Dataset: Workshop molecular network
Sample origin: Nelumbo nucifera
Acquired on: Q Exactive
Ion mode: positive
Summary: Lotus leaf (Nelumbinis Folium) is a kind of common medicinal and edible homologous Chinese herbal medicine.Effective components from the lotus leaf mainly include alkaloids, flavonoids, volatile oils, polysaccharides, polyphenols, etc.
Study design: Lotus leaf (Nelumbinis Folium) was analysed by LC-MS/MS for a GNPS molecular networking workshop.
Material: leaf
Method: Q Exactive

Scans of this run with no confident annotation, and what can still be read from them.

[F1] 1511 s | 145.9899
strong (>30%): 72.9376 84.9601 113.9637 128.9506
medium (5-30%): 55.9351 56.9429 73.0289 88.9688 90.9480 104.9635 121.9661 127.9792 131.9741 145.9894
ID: Reads as inorganic or metal-containing ion.

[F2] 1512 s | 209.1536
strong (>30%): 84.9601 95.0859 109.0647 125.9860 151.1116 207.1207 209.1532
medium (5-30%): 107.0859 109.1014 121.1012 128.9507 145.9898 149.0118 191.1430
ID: Ion formula C13H21O2+; adduct and structure open.

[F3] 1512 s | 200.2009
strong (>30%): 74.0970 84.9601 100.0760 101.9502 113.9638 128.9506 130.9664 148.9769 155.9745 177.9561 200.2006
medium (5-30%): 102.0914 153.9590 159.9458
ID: Ion C12H26NO+, likely [M+H]+ of C12H25NO; structure open. Some main peaks are unassigned, so the spectrum may be mixed.

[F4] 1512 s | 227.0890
strong (>30%): 95.0859 [C7H11+] 99.0807 [C6H11O+] 227.0884 [C9H16NaO5+ (precursor)]
medium (5-30%): 57.0705 [C4H9+] 67.0548 [C5H7+] 69.0704 [C5H9+] 81.0704 [C6H9+] 83.0859 [C6H11+] 97.1013 [C7H13+] 99.0446 [C5H7O2+] 109.1014 [C8H13+] 121.1010 142.1226 175.1476
ID: Ion C9H16NaO5+, likely [M+Na]+ of C9H16O5; structure open.

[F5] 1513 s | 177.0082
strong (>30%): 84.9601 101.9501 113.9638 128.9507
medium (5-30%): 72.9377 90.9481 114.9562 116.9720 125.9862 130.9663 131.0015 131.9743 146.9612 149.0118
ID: Reads as inorganic or metal-containing ion.

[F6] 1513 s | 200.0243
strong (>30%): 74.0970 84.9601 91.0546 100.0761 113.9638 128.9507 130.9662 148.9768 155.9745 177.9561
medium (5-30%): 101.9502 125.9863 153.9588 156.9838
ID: Reads as inorganic or metal-containing ion.

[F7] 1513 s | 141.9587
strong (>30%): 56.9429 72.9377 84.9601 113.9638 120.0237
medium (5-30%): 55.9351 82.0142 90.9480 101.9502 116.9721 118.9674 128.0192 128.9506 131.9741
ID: Reads as inorganic or metal-containing ion.

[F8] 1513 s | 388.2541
strong (>30%): 89.0601 [C4H9O2+] 133.0858 [C6H13O3+]
medium (5-30%): 87.0444 [C4H7O2+] 105.0701 [C8H9+] 116.1069 177.1122 [C8H17O4+]
weak (<5%): 90.0629 97.0285 109.1009 [C8H13+] 134.0894 149.0229 195.9294 243.8643 317.0215
ID: Likely Octaethylene glycol, OCCOCCOCCOCCOCCOCCOCCOCCO or a close isomer (C16H34O9, [M+NH4]+). Likely class: Organooxygen compounds.
Structure candidates for C16H34O9 [M+NH4]+, most likely first: Octaethylene glycol, OCCOCCOCCOCCOCCOCCOCCOCCO (44%); other (56%)

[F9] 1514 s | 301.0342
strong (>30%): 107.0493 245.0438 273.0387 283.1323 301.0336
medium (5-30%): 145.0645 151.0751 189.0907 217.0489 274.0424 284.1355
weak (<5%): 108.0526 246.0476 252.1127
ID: Ion C15H9O7+, likely [M+H]+ of C15H8O7; structure open.

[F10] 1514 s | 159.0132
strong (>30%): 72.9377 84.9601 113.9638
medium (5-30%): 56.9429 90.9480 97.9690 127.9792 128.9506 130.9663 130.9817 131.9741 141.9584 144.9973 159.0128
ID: Reads as inorganic or metal-containing ion.

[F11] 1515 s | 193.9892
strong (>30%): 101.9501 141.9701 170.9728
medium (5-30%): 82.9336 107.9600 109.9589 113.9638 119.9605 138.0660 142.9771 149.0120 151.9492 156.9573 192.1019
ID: Reads as inorganic or metal-containing ion.

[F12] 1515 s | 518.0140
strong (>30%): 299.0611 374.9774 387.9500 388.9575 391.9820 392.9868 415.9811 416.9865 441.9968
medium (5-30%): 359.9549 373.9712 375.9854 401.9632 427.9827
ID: Reads as inorganic or metal-containing ion.

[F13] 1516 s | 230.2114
strong (>30%): 81.0704 [C6H9+] 84.9600 95.0860 [C7H11+] 99.0807 [C6H11O+] 109.1015 [C8H13+] 128.1435 154.1589 [C10H20N+ (C3H8O2 lost)] 208.9547 228.2318 230.2109 [C13H28NO2+ (precursor)]
medium (5-30%): 83.0860 [C6H11+] 113.9635 174.1273 212.2003 [C13H26NO+ (H2O lost)]
ID: Ion formula C13H28NO2+; adduct and structure open.

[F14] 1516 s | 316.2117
strong (>30%): 102.0916 [C5H12NO+]
medium (5-30%): 62.0607 [C2H8NO+] 84.9601 107.0493 [C7H7O+] 123.1169 [C9H15+] 216.1231 [C10H18NO4+] 283.1320 314.1742 316.2118 [C16H30NO5+ (precursor)]
weak (<5%): 81.0701 [C6H9+] 103.0948 115.0393 116.1069 [C6H14NO+] 176.0914 [C7H14NO4+]
ID: [M+H]+ of C16H29NO5; a weak lead is COC(=O)CCC(=O)OCCN1C(C)(C)CC(O)CC1(C)C or something close to it.
Structure candidates for C16H29NO5 [M+H]+, most likely first: COC(=O)CCC(=O)OCCN1C(C)(C)CC(O)CC1(C)C (21%); C=C(CC(=O)OC)OOCCN1C(C)(C)CC(O)CC1(C)C (6%); COC(=O)CCC(=O)OCCN1C(C)(C)CCC(O)C1(C)C (5%); COC(=O)CCC(=O)OC1CC(C)(C)N(CCO)C(C)(C)C1 (in silico) (3%); other (65%)

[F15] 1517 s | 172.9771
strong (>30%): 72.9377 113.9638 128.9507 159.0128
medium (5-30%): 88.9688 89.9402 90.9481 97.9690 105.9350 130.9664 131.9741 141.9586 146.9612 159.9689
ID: Reads as inorganic or metal-containing ion.

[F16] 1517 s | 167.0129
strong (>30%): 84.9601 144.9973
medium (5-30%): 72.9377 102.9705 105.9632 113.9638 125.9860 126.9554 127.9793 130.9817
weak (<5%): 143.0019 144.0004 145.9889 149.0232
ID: Reads as inorganic or metal-containing ion.

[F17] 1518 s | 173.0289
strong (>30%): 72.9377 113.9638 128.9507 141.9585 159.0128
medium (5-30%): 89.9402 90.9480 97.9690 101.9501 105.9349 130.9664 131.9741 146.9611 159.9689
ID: Reads as inorganic or metal-containing ion.

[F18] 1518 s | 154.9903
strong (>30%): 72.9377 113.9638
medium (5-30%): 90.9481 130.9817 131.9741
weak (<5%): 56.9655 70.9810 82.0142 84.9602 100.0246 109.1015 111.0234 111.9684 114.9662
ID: Reads as inorganic or metal-containing ion.

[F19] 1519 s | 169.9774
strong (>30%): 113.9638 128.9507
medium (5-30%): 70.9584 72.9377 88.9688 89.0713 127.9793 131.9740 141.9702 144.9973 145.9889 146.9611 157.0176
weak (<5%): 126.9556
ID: Reads as inorganic or metal-containing ion.

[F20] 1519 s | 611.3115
strong (>30%): 206.1172 [C12H16NO2+] 303.0494
medium (5-30%): 71.0497 [C4H7O+] 85.0288 [C4H5O2+] 176.1064 [C11H14NO+] 207.1206 304.0522 489.2381 [C29H33N2O5+] 580.2690 [C36H38NO6+ (CH5N lost)] 611.3113 [C37H43N2O6+ (precursor)]
weak (<5%): 174.0909 189.0903 490.2399 568.2690
ID: Ion C37H43N2O6+, likely [M+H]+ of C37H42N2O6; structure open. Likely class: Isoquinolines and derivatives.
Structure candidates for C37H42N2O6 [M+H]+, most likely first: Liensinine, COc1cc2c(cc1OC)C(Cc1ccc(O)c(Oc3cc4c(cc3OC)CCN(C)C4Cc3ccc(O)cc3)c1)N(C)CC2 (16%); COc1cc2c(cc1OC)C(Cc1ccc(Oc3c(OC)cc4c(c3O)C(Cc3ccc(O)cc3)N(C)CC4)cc1)N(C)CC2 (in silico) (4%); other (80%)

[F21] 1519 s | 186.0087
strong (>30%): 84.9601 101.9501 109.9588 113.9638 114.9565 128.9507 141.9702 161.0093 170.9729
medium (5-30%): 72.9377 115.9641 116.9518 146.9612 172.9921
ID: Reads as inorganic or metal-containing ion.

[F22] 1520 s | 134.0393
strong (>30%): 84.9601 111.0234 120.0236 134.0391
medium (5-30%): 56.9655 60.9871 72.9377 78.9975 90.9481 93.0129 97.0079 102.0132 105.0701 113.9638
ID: Mass differences fit CH4O to 102.0132.

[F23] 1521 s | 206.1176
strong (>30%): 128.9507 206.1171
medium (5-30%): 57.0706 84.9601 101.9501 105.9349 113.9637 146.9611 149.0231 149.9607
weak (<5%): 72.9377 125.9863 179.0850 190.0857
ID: Best ion formula, uncertain: C12H16NO2+. Possibly formed in the source.

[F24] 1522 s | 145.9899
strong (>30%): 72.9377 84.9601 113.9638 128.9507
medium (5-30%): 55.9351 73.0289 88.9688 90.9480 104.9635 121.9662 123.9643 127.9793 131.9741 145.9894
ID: Reads as inorganic or metal-containing ion.

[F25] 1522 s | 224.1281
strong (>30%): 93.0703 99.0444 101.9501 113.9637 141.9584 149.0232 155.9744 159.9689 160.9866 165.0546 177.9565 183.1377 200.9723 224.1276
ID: Best ion formula, uncertain: C12H18NO3+. Some main peaks are unassigned, so the spectrum may be mixed.

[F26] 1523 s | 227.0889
strong (>30%): 83.0861 [C6H11+] 95.0859 [C7H11+] 99.0807 [C6H11O+] 109.1013 [C8H13+] 227.0884 [C9H16NaO5+ (precursor)]
medium (5-30%): 67.0549 [C5H7+] 69.0706 [C5H9+] 81.0703 [C6H9+] 97.1014 [C7H13+] 99.0442 [C5H7O2+] 101.9500 130.1588 142.1225 175.1474
ID: Ion C9H16NaO5+, likely [M+Na]+ of C9H16O5; structure open.

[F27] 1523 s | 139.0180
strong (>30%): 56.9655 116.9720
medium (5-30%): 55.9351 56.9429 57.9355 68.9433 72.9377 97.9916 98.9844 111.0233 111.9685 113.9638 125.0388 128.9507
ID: Reads as inorganic or metal-containing ion.

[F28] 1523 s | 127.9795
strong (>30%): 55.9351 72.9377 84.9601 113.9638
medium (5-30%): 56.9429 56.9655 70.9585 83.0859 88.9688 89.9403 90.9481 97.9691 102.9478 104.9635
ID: Reads as inorganic or metal-containing ion.

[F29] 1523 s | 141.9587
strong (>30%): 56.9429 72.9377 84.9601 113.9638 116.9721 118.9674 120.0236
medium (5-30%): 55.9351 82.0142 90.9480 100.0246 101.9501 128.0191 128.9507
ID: Reads as inorganic or metal-containing ion.
